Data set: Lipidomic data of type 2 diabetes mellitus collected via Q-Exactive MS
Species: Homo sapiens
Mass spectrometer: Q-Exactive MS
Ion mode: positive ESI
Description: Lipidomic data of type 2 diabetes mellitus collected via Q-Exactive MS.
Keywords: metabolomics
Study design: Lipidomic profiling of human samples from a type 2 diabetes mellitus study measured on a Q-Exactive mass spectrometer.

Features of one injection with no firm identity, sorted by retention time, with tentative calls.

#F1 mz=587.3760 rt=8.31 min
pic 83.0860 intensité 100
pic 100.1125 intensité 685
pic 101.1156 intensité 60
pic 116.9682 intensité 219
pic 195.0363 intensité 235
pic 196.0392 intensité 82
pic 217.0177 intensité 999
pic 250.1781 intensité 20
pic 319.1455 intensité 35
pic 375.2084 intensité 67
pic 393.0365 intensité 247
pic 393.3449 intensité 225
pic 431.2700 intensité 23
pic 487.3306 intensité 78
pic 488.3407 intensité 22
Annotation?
Fragments with one fitting formula: 100.1125 C6H14N+, 83.0860 C6H11+. Formula: undetermined. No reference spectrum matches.

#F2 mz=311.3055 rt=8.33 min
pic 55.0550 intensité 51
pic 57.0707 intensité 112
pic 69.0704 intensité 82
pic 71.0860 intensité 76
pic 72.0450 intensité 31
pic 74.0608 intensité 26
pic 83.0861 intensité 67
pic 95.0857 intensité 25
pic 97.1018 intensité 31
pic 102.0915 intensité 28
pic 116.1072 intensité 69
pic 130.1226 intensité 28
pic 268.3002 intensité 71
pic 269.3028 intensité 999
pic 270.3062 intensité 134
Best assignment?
The ion is C19H39N2O+. This scan alone may not settle the call. Much of the strong signal is not assigned to this ion.

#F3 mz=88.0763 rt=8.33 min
pic 70.0658 intensité 318 (C4H8N+ (loss of H2O))
pic 71.0690 intensité 6
pic 72.0451 intensité 111 (C3H6NO+ (loss of CH4))
pic 72.0814 intensité 15
pic 72.9987 intensité 7
pic 88.0762 intensité 999 (C4H10NO+ precursor)
Identity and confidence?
Likely formula C4H9NO ([M+H]+, ion C4H10NO+). Estimated probability 0.83.

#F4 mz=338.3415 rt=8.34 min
pic 55.0550 intensité 114 (C4H7+)
pic 57.0707 intensité 166 (C4H9+)
pic 67.0548 intensité 94 (C5H7+)
pic 69.0706 intensité 384 (C5H9+)
pic 71.0864 intensité 162 (C5H11+)
pic 79.0547 intensité 38 (C6H7+)
pic 81.0704 intensité 220 (C6H9+)
pic 83.0861 intensité 380 (C6H11+)
pic 85.1017 intensité 89 (C6H13+)
pic 86.0603 intensité 64 (C4H8NO+)
pic 93.0703 intensité 102 (C7H9+)
pic 95.0858 intensité 176 (C7H11+)
pic 97.0650 intensité 36 (C6H9O+)
pic 97.1016 intensité 316 (C7H13+)
pic 100.0762 intensité 118 (C5H10NO+)
pic 107.0856 intensité 67 (C8H11+)
pic 109.1015 intensité 127 (C8H13+)
pic 111.0806 intensité 90 (C7H11O+)
pic 111.1173 intensité 133 (C8H15+)
pic 114.0915 intensité 78 (C6H12NO+)
pic 121.1014 intensité 93 (C9H13+)
pic 123.1171 intensité 71 (C9H15+)
pic 135.1167 intensité 99 (C10H15+)
pic 149.1325 intensité 68 (C11H17+)
pic 296.3308 intensité 590
pic 303.3052 intensité 116 (C22H39+ (loss of H2O + NH3))
pic 321.3159 intensité 177 (C22H41O+ (loss of NH3))
pic 338.3412 intensité 999 (C22H44NO+ precursor)
Identity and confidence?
Likely formula C22H43NO ([M+H]+, ion C22H44NO+). Estimated probability 0.75.

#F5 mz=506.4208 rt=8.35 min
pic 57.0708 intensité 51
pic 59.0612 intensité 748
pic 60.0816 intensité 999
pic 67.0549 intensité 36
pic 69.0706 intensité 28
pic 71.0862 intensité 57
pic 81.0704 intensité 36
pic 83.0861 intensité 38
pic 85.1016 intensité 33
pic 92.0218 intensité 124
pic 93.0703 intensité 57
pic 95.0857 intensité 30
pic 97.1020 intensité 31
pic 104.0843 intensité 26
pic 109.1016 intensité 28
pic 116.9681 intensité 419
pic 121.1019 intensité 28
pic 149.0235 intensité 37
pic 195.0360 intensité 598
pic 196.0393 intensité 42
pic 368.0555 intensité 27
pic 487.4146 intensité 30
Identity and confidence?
Fragments with one fitting formula: 93.0703 C7H9+, 71.0862 C5H11+. Formula: undetermined. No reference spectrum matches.

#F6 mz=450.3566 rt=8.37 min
pic 57.0706 intensité 210 (C4H9+)
pic 59.0612 intensité 470
pic 60.0816 intensité 999
pic 71.0861 intensité 340 (C5H11+)
pic 72.0895 intensité 50
pic 85.1017 intensité 207 (C6H13+)
pic 86.1047 intensité 42
pic 89.0602 intensité 43
pic 149.0234 intensité 492 (C8H5O3+)
pic 150.0264 intensité 154
pic 151.0283 intensité 38
pic 231.0259 intensité 39
pic 280.3000 intensité 36
pic 353.6884 intensité 34
pic 419.4349 intensité 37
Best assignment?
Tentative composition C27H48NO4+. Another ion of the same compound would help confirm this. Estimated probability 0.60.

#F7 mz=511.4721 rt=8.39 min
pic 55.0550 intensité 47 (C4H7+)
pic 57.0707 intensité 699 (C4H9+)
pic 63.8974 intensité 28
pic 65.0369 intensité 27
pic 71.0862 intensité 892 (C5H11+)
pic 73.0288 intensité 66 (C3H5O2+)
pic 83.0497 intensité 58 (C5H7O+)
pic 83.0861 intensité 40 (C6H11+)
pic 85.0292 intensité 41 (C4H5O2+)
pic 85.1017 intensité 578 (C6H13+)
pic 89.0602 intensité 44
pic 92.0221 intensité 69
pic 99.1174 intensité 45 (C7H15+)
pic 101.0600 intensité 240 (C5H9O2+)
pic 104.0315 intensité 32
pic 109.1018 intensité 37
pic 111.0443 intensité 361 (C6H7O2+)
pic 113.1326 intensité 51 (C8H17+)
pic 128.1091 intensité 32
pic 129.0545 intensité 401 (C6H9O3+)
pic 147.0651 intensité 219 (C6H11O4+)
pic 258.8309 intensité 32
pic 311.2575 intensité 219
pic 329.2668 intensité 46
pic 469.3289 intensité 999
pic 470.3320 intensité 969
pic 471.3326 intensité 49
Best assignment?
The ion is C32H63O4+. Estimated probability 0.99.

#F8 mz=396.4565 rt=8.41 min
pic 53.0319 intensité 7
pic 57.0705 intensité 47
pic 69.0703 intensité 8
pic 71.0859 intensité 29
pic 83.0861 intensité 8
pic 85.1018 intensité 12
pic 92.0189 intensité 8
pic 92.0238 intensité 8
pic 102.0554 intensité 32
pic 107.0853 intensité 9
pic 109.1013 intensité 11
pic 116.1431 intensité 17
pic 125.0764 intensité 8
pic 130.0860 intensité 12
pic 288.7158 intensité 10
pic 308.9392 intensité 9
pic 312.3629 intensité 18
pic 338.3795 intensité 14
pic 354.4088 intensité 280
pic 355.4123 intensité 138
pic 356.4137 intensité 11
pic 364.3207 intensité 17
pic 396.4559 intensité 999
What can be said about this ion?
The ion is C27H58N+.

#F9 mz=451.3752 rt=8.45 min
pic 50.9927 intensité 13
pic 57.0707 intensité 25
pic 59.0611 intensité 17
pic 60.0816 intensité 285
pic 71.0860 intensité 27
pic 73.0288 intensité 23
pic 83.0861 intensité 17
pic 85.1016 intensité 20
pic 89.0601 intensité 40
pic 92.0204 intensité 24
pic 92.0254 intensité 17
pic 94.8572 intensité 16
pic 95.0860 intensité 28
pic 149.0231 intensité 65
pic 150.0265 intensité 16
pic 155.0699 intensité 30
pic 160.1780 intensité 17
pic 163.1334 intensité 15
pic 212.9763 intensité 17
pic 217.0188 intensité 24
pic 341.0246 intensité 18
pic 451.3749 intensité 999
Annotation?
Fragments with one fitting formula: 163.1334 C8H19O3+, 95.0860 C7H11+, 89.0601 C4H9O2+, 85.1016 C6H13+, 83.0861 C6H11+, 73.0288 C3H5O2+, 71.0860 C5H11+. Formula: undetermined. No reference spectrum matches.

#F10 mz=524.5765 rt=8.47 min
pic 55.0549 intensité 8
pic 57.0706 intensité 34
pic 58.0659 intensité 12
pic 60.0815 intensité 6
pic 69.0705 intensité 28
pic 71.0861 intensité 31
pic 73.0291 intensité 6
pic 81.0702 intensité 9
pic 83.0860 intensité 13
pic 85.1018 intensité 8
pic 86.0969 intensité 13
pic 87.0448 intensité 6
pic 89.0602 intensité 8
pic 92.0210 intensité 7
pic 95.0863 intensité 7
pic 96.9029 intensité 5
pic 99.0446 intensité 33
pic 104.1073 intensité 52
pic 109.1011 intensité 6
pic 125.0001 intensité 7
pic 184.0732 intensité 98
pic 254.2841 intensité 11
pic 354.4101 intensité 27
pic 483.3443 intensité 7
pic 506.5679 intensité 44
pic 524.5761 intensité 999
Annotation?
Mass differences fit H2O to 506.5679. Fragments with one fitting formula: 109.1011 C8H13+, 104.1073 C5H14NO+, 99.0446 C5H7O2+, 95.0863 C7H11+, 89.0602 C4H9O2+, 87.0448 C4H7O2+, 86.0969 C5H12N+, 85.1018 C6H13+, 83.0860 C6H11+, 81.0702 C6H9+, 73.0291 C3H5O2+, 71.0861 C5H11+, 69.0705 C5H9+, 57.0706 C4H9+. Often a marker: 104.1073 (choline); isomers are possible. Formula: undetermined. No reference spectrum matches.

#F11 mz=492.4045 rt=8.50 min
pic 57.0707 intensité 363 (C4H9+)
pic 60.0815 intensité 94
pic 71.0862 intensité 893 (C5H11+)
pic 72.0891 intensité 27
pic 74.0211 intensité 24
pic 83.0862 intensité 31
pic 83.9360 intensité 21
pic 85.1017 intensité 999 (C6H13+)
pic 92.0217 intensité 50
pic 99.1173 intensité 163 (C7H15+)
pic 100.1124 intensité 145
pic 101.1160 intensité 30
pic 141.1636 intensité 215 (C10H21+)
pic 149.0231 intensité 722 (C8H5O3+)
pic 178.9647 intensité 22
pic 184.0737 intensité 28
pic 202.2227 intensité 24
pic 289.1792 intensité 116
pic 290.1807 intensité 23
pic 298.1870 intensité 27
pic 307.1905 intensité 36
pic 354.4091 intensité 42
pic 445.1420 intensité 25
pic 447.3461 intensité 149
pic 448.3475 intensité 38
pic 451.3753 intensité 44
Annotation?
Tentatively Diundecyl phthalate, CCCCCCCCCCCOC(=O)c1ccccc1C(=O)OCCCCCCCCCCC or a related isomer (C30H50O4, [M+NH4]+). Estimated probability 0.58.
Candidates for C30H50O4 [M+NH4]+, with the chance of each: Diundecyl phthalate, CCCCCCCCCCCOC(=O)c1ccccc1C(=O)OCCCCCCCCCCC (0.09) | 1-O-decyl 2-O-dodecyl benzene-1,2-dicarboxylate, CCCCCCCCCCCCOC(=O)c1ccccc1C(=O)OCCCCCCCCCC (0.04) | bis(9-methyldecyl) benzene-1,2-dicarboxylate, CC(C)CCCCCCCCOC(=O)c1ccccc1C(=O)OCCCCCCCCC(C)C (0.03) | not listed (0.84)

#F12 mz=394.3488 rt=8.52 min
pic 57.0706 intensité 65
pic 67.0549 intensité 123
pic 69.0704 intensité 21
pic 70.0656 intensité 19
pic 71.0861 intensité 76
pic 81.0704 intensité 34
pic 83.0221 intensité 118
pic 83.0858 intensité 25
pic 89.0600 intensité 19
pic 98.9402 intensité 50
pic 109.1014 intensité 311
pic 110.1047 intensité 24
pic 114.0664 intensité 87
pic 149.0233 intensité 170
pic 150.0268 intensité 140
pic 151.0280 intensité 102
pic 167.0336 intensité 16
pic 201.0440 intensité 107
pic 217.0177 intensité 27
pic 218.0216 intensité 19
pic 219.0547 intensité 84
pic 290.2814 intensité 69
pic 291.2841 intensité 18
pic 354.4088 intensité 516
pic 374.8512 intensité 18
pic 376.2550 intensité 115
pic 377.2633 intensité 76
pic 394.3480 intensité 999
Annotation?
Fragments with one fitting formula: 149.0233 C8H5O3+, 114.0664 C4H8N3O+, 109.1014 C8H13+, 81.0704 C6H9+, 71.0861 C5H11+, 67.0549 C5H7+, 57.0706 C4H9+. Often a marker: 149.0233 (phthalate); isomers are possible. Formula: undetermined. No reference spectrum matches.

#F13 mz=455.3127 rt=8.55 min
pic 57.0705 intensité 81 (C4H9+)
pic 69.0705 intensité 65 (C5H9+)
pic 71.0861 intensité 69 (C5H11+)
pic 74.9145 intensité 39
pic 81.0703 intensité 49 (C6H9+)
pic 85.1016 intensité 45 (C6H13+)
pic 95.0856 intensité 49 (C7H11+)
pic 218.0800 intensité 50
pic 236.7839 intensité 41
pic 238.9999 intensité 42
pic 301.1418 intensité 56 (C16H22NaO4+)
pic 413.2664 intensité 999 (C24H38NaO4+ (loss of C3H6))
pic 414.2701 intensité 598
pic 437.4353 intensité 80
pic 438.4387 intensité 44
pic 455.3130 intensité 681 (C27H44NaO4+ precursor)
Annotation?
Tentative composition C27H44NaO4+. Estimated probability 0.58.
Candidates for C27H44O4 [M+Na]+, with the chance of each: 1-O-hexadecyl 2-O-propan-2-yl benzene-1,2-dicarboxylate, CCCCCCCCCCCCCCCCOC(=O)c1ccccc1C(=O)OC(C)C (0.29) | not listed (0.71)

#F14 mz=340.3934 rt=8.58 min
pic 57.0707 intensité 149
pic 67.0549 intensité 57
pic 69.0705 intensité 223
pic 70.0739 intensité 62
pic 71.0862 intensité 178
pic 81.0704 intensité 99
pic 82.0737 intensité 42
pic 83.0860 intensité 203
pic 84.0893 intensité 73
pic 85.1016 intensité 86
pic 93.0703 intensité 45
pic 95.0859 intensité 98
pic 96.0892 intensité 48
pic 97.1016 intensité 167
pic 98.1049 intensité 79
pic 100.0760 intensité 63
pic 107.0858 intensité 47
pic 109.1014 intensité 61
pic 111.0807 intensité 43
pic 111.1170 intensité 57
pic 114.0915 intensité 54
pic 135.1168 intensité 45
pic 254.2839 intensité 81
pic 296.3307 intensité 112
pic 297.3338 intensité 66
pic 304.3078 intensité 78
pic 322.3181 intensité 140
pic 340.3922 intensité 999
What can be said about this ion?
Ranked ion formulas (unconfirmed): C23H50N+, score 0.73. If C23H50N+: main product ions: 111.1170 C8H15+, 97.1016 C7H13+, 85.1016 C6H13+, 83.0860 C6H11+, 71.0862 C5H11+, 69.0705 C5H9+, 57.0707 C4H9+. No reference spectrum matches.

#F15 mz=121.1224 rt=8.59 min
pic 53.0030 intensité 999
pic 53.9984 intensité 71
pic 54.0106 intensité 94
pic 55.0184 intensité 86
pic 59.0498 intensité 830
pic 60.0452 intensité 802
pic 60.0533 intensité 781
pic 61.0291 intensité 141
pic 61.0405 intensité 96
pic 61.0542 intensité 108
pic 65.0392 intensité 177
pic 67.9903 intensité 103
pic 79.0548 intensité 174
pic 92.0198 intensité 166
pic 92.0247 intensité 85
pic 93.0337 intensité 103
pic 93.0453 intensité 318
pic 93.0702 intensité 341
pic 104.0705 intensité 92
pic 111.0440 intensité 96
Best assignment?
Formula: undetermined. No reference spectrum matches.

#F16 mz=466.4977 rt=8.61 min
pic 57.0706 intensité 55 (C4H9+)
pic 67.0550 intensité 30 (C5H7+)
pic 69.0707 intensité 54 (C5H9+)
pic 71.0497 intensité 140 (C4H7O+)
pic 71.0862 intensité 109 (C5H11+)
pic 81.0704 intensité 61 (C6H9+)
pic 83.0862 intensité 42 (C6H11+)
pic 85.1016 intensité 29 (C6H13+)
pic 89.0602 intensité 53
pic 92.0191 intensité 45
pic 92.0242 intensité 55
pic 95.0859 intensité 104 (C7H11+)
pic 97.1014 intensité 43 (C7H13+)
pic 109.1015 intensité 39 (C8H13+)
pic 133.0863 intensité 39
pic 211.2052 intensité 63 (C14H27O+)
pic 267.2677 intensité 347
pic 285.2426 intensité 30
pic 466.4984 intensité 999 (C31H64NO+ precursor)
What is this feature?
Likely formula C31H64NO ([M]+, ion C31H64NO+). Estimated probability 0.79.
Candidates for C31H64NO [M]+, with the chance of each: CCCCCCCCCCCCCC(=O)CCCC[N+](C)(C)CCCCCCCCCCC (in silico) (0.17) | not listed (0.83)

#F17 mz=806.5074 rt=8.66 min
pic 152.0065 intensité 722 (C3H3N3NaO3+)
pic 184.0733 intensité 32
pic 203.1426 intensité 115
pic 219.1741 intensité 999 (C15H23O+)
pic 220.1774 intensité 97
pic 221.1804 intensité 24
pic 241.1560 intensité 259
pic 370.1735 intensité 527 (C18H25N3NaO4+)
pic 371.1758 intensité 40
pic 588.3406 intensité 107 (C33H47N3NaO5+)
pic 589.3445 intensité 26
pic 806.5068 intensité 930 (C48H69N3NaO6+ precursor)
Identity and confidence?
Tentatively Irganox 3114, CC(C)(C)c1cc(Cn2c(=O)n(Cc3cc(C(C)(C)C)c(O)c(C(C)(C)C)c3)c(=O)n(Cc3cc(C(C)(C)C)c(O)c(C(C)(C)C)c3)c2=O)cc(C(C)(C)C)c1O (C48H69N3O6, [M+Na]+). Estimated probability 0.69.
Candidates for C48H69N3O6 [M+Na]+, with the chance of each: Irganox 3114, CC(C)(C)c1cc(Cn2c(=O)n(Cc3cc(C(C)(C)C)c(O)c(C(C)(C)C)c3)c(=O)n(Cc3cc(C(C)(C)C)c(O)c(C(C)(C)C)c3)c2=O)cc(C(C)(C)C)c1O (0.69) | not listed (0.31)

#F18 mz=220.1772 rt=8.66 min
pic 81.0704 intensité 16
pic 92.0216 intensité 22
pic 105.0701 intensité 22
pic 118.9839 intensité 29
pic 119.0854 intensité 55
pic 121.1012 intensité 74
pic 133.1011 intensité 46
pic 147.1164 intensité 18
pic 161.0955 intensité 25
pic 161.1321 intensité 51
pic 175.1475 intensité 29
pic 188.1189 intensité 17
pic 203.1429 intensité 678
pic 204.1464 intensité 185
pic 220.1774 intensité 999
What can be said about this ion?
Formula: undetermined. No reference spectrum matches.

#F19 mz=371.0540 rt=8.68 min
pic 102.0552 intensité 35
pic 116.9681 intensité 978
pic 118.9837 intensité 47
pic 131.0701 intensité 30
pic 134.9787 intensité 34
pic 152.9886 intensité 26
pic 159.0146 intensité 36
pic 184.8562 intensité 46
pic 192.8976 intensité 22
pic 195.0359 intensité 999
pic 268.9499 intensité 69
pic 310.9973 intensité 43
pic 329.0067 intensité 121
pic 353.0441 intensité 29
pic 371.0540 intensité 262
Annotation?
Reads as metal adduct ion. Estimated probability 0.78.
